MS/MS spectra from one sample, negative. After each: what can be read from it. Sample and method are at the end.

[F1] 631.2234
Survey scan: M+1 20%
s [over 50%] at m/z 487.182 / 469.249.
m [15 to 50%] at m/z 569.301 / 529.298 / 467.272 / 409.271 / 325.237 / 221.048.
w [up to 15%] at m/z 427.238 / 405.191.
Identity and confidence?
Ion formula probably C28H39O16-. This scan alone may not settle the call. Much of the strong signal is not assigned to this ion. Eluted at 53.2 min. Collision energy 35.

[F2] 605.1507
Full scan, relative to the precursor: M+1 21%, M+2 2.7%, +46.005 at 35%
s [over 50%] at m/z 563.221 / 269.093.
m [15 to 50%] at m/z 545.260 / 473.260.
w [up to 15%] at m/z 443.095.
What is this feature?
Ion formula probably C28H29O15-. This scan alone may not settle the call. Much of the strong signal is not assigned to this ion. Eluted at 53.2 min. Collision energy 35.

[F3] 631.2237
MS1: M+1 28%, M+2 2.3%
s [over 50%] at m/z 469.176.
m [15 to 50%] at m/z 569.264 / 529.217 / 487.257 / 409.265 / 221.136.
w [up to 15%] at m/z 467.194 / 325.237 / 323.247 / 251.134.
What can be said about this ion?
Ion formula probably C28H39O16-. Eluted at 53.3 min. Collision energy 35.

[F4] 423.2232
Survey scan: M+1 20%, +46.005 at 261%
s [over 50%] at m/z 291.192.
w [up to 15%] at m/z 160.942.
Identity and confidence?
Ion formula probably C19H35O10-. This scan alone may not settle the call. Much of the strong signal is not assigned to this ion. Eluted at 53.3 min. Collision energy 35.

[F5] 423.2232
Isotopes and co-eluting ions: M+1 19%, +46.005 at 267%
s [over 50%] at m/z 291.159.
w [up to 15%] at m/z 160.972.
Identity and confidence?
[M-H]- of C19H36O10; a weak lead is CCCCCCCCOC1OC(COC2OCC(O)C(O)C2O)C(O)C(O)C1O or something close to it. This scan alone may not settle the call. Confidence 0.67. Eluted at 53.3 min. Collision energy 35.
Chance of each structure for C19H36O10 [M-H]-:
  CCCCCCCCOC1OC(COC2OCC(O)C(O)C2O)C(O)C(O)C1O: 0.17
  CCCCCCCCOC1OC(CO)C(O)C(O)C1OC1OCC(O)C(O)C1O: 0.06
  not listed: 0.77
Peaks:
  m/z 291.159 C17H23O4-

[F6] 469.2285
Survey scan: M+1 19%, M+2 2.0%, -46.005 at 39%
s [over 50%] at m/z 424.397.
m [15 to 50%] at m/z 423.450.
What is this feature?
Ion formula probably C20H37O12-. Another ion of the same compound would help confirm this. Much of the strong signal is not assigned to this ion. Eluted at 53.4 min. Collision energy 35.

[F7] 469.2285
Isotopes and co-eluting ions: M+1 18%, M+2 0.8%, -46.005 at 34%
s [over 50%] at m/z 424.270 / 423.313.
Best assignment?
Ion formula probably C20H37O12-. Another ion of the same compound would help confirm this. Much of the strong signal is not assigned to this ion. Eluted at 53.4 min. Collision energy 35.

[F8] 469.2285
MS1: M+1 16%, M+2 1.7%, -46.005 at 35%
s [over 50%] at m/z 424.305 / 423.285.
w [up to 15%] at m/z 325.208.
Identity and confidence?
Ion formula probably C20H37O12-. Another ion of the same compound would help confirm this. Much of the strong signal is not assigned to this ion. Eluted at 53.4 min. Collision energy 35.

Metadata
Listed for the study as a whole: Petroselinum crispum, blank sample
Mass spectrometer: LTQ-FT (Thermo Fisher Scientific)
Sample: treatment: cultivation shelf grown, 15N labeled; tissue: shoot; cultivar: Paramount; organism: Petroselinum crispum
Project: LC-MS analysis of parsley
Accession: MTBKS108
